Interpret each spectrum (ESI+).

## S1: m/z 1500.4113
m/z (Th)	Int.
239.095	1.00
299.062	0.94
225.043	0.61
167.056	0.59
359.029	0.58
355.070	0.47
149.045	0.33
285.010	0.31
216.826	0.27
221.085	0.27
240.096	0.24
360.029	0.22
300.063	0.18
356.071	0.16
Reads as siloxane background ion. (p = 0.95). Retention time: 4.0 min.

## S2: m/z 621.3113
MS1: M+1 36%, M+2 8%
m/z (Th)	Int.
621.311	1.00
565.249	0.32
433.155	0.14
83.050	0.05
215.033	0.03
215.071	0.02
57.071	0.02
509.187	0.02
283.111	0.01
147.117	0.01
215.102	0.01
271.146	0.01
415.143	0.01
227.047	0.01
Neutral losses: C4H8 to 565.249. Best ion formula, uncertain: C33H51O7P2+. This scan alone may not settle the call. (p = 0.71). Retention time: 4.0 min.

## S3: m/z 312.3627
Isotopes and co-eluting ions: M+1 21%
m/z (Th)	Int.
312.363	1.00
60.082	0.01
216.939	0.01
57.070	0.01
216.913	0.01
Tentatively trimethyl(octadecyl)azanium, CCCCCCCCCCCCCCCCCC[N+](C)(C)C or a related isomer (C21H46N, [M]+). (p = 0.55). Retention time: 4.1 min.
Structure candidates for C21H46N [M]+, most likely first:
- trimethyl(octadecyl)azanium, CCCCCCCCCCCCCCCCCC[N+](C)(C)C (55%)
- none of these (45%)

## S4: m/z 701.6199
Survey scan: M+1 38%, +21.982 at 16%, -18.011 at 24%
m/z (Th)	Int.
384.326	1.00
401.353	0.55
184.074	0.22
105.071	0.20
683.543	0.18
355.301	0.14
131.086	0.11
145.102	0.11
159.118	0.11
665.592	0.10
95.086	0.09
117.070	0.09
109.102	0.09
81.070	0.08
Best ion formula, uncertain: C44H81N2O4+. (p = 0.67). Retention time: 4.1 min.
Structure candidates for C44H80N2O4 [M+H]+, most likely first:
- CCCCCCC(O)CCCCCCCCCCC(=O)NCc1cccc(CNC(=O)CCCCCCCCCCC(O)CCCCCC)c1 (41%)
- none of these (59%)

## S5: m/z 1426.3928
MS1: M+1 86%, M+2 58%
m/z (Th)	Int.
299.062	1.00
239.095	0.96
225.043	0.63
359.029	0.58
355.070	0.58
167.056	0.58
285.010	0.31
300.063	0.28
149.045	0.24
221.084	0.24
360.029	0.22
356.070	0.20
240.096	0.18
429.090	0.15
By mass alone: 149.045 C5H9O5+. No confident formula. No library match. Retention time: 4.1 min.

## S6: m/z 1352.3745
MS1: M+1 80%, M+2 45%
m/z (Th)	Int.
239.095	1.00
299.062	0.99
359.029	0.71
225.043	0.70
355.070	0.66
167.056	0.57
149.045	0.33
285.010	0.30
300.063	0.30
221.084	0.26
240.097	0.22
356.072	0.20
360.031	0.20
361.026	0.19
By mass alone: 149.045 C5H9O5+. No confident formula. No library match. Retention time: 4.2 min.

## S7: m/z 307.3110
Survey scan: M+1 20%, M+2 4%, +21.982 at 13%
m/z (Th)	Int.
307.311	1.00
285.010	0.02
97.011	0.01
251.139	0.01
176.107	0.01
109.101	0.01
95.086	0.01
Reads as siloxane background ion. This scan alone may not settle the call. (p = 0.93). Retention time: 4.2 min.

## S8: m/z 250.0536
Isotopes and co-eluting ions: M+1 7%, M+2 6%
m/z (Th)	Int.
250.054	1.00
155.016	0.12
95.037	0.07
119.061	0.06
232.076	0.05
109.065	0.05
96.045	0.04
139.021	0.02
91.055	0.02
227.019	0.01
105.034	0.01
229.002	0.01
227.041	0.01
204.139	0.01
By mass alone: 109.065 C7H9O+, 96.045 C5H6NO+, 91.055 C7H7+. Commonly read as 91.055 (benzyl or tropylium), though other structures fit. No confident formula. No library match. Retention time: 4.3 min.

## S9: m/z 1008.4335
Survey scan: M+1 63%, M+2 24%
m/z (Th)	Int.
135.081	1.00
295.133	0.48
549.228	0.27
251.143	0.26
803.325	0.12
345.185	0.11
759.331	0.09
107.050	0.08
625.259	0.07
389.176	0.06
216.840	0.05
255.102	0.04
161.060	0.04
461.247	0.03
Tentatively CC(C)(c1ccc(O)cc1)c1ccc(OC(=O)Oc2ccc(C(C)(C)c3ccc(OC(=O)Oc4ccc(C(C)(C)c5ccc(OC(=O)Oc6ccc(C(C)(C)c7ccc(O)cc7)cc6)cc5)cc4)cc3)cc2)cc1 (C63H58O11, [M+NH4]+). (p = 0.64). Retention time: 4.4 min.
Structure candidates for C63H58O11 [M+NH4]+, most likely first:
- CC(C)(c1ccc(O)cc1)c1ccc(OC(=O)Oc2ccc(C(C)(C)c3ccc(OC(=O)Oc4ccc(C(C)(C)c5ccc(OC(=O)Oc6ccc(C(C)(C)c7ccc(O)cc7)cc6)cc5)cc4)cc3)cc2)cc1 (64%)
- none of these (36%)

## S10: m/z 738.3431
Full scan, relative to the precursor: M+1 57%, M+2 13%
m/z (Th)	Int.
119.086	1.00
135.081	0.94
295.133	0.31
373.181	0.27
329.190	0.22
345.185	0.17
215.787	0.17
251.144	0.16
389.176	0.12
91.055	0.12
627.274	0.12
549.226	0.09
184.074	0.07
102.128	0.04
Ion C47H48NO7+, likely [M+NH4]+ of C47H44O7; structure open. Class: Benzene and substituted derivatives. (p = 0.73). Retention time: 4.4 min.
Structure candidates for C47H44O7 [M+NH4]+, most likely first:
- CC(C)(c1ccccc1)c1ccc(OC(=O)Oc2ccc(C(C)(C)c3ccc(OC(=O)Oc4ccc(C(C)(C)c5ccc(O)cc5)cc4)cc3)cc2)cc1 (in silico) (12%)
- none of these (88%)

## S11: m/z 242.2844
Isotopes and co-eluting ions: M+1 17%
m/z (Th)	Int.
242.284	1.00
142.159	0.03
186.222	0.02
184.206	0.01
Neutral losses: C4H8 to 186.222. Tentatively Tetrabutylammonium, CCCC[N+](CCCC)(CCCC)CCCC (C16H36N, [M]+). (p = 0.54). Retention time: 4.4 min.
Structure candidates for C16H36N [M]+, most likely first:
- Tetrabutylammonium, CCCC[N+](CCCC)(CCCC)CCCC (54%)
- none of these (46%)

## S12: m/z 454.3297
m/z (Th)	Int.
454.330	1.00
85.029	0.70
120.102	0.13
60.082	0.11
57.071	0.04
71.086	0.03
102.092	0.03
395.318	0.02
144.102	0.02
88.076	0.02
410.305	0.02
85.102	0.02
Best ion formula, uncertain: C22H49NO6P+. The call may need more than this one scan. (p = 0.68) The spectrum may be mixed. Retention time: 4.4 min.

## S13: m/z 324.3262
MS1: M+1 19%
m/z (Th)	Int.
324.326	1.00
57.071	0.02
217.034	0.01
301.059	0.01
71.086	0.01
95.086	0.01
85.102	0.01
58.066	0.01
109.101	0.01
Best ion formula, uncertain: C21H42NO+. (p = 0.58). Retention time: 4.5 min.

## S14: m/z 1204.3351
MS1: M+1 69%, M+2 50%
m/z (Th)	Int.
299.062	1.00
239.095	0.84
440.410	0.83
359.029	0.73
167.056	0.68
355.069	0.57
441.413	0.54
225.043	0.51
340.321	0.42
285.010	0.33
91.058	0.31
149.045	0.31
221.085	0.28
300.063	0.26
Reads as siloxane background ion. (p = 0.95). Retention time: 4.5 min.

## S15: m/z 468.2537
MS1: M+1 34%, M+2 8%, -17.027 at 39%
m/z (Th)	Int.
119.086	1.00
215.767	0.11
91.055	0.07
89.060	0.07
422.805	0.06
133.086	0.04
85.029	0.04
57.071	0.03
By mass alone: 119.086 C9H11+, 91.055 C7H7+, 89.060 C4H9O2+. Candidate ion formulas, none certain: C31H34NO3+ 0.66. The first would be C31H33NO3 as [M+H]+. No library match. Retention time: 4.6 min.

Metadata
Species: Danio rerio
MS platform: Thermo Q Exactive HF-X Orbitrap
Preparation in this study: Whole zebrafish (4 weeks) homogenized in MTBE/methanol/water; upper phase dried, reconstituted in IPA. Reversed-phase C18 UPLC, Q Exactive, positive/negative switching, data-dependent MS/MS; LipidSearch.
This injection: material: muscle; method: reversed phase C18, positive/negative switching, lipidomics; time: 4 weeks; genotype: wild type; chromatography: Reversed phase; ACQUITY UPLC BEH C18 (100 x 2.1mm,1.7um)
Data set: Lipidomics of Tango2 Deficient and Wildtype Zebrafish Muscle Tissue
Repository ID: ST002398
